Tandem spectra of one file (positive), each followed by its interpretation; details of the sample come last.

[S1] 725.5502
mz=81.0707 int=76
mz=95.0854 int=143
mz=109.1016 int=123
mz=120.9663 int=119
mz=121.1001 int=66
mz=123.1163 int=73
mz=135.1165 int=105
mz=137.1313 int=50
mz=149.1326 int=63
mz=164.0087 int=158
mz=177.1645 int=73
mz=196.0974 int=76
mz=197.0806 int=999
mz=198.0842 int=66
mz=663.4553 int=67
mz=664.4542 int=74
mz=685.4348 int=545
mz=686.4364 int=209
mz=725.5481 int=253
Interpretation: Small ions: 149.1326 C11H17+, 135.1165 C10H15+, 123.1163 C9H15+, 109.1016 C8H13+, 95.0854 C7H11+. RT 1395 s.

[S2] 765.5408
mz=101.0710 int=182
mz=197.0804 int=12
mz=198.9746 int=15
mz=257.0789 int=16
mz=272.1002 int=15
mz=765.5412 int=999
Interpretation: Best ion formula, uncertain: C49H74NaO5+. Another ion of the same compound would help confirm this. RT 1391 s.

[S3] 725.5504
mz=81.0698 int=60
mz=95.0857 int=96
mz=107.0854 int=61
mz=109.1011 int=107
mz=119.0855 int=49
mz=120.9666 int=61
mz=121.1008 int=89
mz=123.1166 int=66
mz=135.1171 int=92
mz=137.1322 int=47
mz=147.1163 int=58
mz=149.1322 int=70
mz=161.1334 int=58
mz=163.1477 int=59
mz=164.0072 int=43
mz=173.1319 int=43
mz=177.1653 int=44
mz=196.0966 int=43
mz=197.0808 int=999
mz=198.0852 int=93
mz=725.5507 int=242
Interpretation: Small ions: 163.1477 C12H19+, 149.1322 C11H17+, 147.1163 C11H15+, 135.1171 C10H15+, 123.1166 C9H15+, 121.1008 C9H13+, 109.1011 C8H13+, 107.0854 C8H11+, 95.0857 C7H11+, 81.0698 C6H9+. RT 1390 s.

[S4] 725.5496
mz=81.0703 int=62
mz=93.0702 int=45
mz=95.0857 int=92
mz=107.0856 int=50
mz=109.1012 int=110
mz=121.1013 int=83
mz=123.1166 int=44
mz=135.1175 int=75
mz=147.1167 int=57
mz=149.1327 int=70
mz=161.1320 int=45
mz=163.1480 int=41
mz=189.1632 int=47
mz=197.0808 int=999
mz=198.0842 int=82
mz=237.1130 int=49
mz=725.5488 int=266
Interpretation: Small ions: 149.1327 C11H17+, 147.1167 C11H15+, 121.1013 C9H13+, 109.1012 C8H13+, 95.0857 C7H11+, 81.0703 C6H9+. RT 1389 s.

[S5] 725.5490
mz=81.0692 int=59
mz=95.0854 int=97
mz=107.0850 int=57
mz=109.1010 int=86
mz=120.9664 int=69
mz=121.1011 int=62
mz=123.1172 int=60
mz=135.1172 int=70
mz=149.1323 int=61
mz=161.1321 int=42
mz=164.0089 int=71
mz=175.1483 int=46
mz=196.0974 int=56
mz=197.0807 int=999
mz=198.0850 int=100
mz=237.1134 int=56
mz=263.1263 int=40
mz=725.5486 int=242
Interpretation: Small ions: 149.1323 C11H17+, 135.1172 C10H15+, 123.1172 C9H15+, 121.1011 C9H13+, 109.1010 C8H13+, 107.0850 C8H11+, 95.0854 C7H11+, 81.0692 C6H9+. RT 1392 s.

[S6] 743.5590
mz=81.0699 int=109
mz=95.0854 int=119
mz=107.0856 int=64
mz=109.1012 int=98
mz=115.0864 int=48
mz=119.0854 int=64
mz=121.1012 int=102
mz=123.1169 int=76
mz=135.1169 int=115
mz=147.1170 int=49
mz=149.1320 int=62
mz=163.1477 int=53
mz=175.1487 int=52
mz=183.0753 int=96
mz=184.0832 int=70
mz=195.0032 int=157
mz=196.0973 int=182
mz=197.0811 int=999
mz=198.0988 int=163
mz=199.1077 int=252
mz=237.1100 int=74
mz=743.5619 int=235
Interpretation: Small ions: 163.1477 C12H19+, 149.1320 C11H17+, 135.1169 C10H15+, 123.1169 C9H15+, 121.1012 C9H13+, 119.0854 C9H11+, 109.1012 C8H13+, 107.0856 C8H11+, 95.0854 C7H11+, 81.0699 C6H9+. RT 1381 s.

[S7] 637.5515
mz=70.0652 int=275 <C4H8N+>
mz=115.0869 int=999 <C5H11N2O+>
mz=116.0707 int=215 <C5H10NO2+>
mz=116.0898 int=56
mz=133.0984 int=75
mz=637.5520 int=768 <C38H73N2O5+ (precursor)>
Interpretation: Ion C38H73N2O5+, likely [M+H]+ of C38H72N2O5; structure open. Likely class: Carboxylic acids and derivatives. Confidence 0.94. RT 1396 s.
Ranked candidates for C38H72N2O5 [M+H]+: CCCCCCCCC=CCCCCCCCC(=O)OC(CCCCCCC)CCCCCCC(=O)NC(CCCN)C(=O)O 12%; CCCCCCC=CCCCCCCCC(=O)OC(CCCCCCCC)CCCCCCCC(=O)NC(CCCN)C(=O)O 4%; CCCCCCCCC=CCCCCCCCC(=O)OC(CCCCCCCCCCCC)CC(=O)NC(CCCN)C(=O)O (in silico) 4%; CCCCCCCCC=CCCCCCCCCCC(=O)OC(CCCCCC)CCCCCC(=O)NC(CCCN)C(=O)O 3%; none of these 77%

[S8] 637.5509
mz=70.0648 int=262 <C4H8N+>
mz=95.0858 int=41 <C7H11+>
mz=115.0864 int=999 <C5H11N2O+>
mz=116.0705 int=198 <C5H10NO2+>
mz=116.0880 int=60
mz=133.0980 int=88 <C5H13N2O2+>
mz=637.5495 int=700 <C38H73N2O5+ (precursor)>
Interpretation: Ion C38H73N2O5+, likely [M+H]+ of C38H72N2O5; structure open. Likely class: Carboxylic acids and derivatives. Confidence 0.94. RT 1393 s.
Ranked candidates for C38H72N2O5 [M+H]+: CCCCCCCCC=CCCCCCCCC(=O)OC(CCCCCCC)CCCCCCC(=O)NC(CCCN)C(=O)O 12%; CCCCCCC=CCCCCCCCC(=O)OC(CCCCCCCC)CCCCCCCC(=O)NC(CCCN)C(=O)O 4%; CCCCCCCCC=CCCCCCCCC(=O)OC(CCCCCCCCCCCC)CC(=O)NC(CCCN)C(=O)O (in silico) 4%; CCCCCCCCC=CCCCCCCCCCC(=O)OC(CCCCCC)CCCCCC(=O)NC(CCCN)C(=O)O 3%; none of these 77%

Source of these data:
Source: Pseudoalteromonas
MS platform: impact II
Preparation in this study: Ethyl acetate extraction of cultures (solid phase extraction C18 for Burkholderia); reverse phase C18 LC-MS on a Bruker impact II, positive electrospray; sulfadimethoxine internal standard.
Extract: dried (lyophilized) material
Material: bacterial culture from coral isolate
Tags: microbeMAAST, Burkholderia, Virbrio
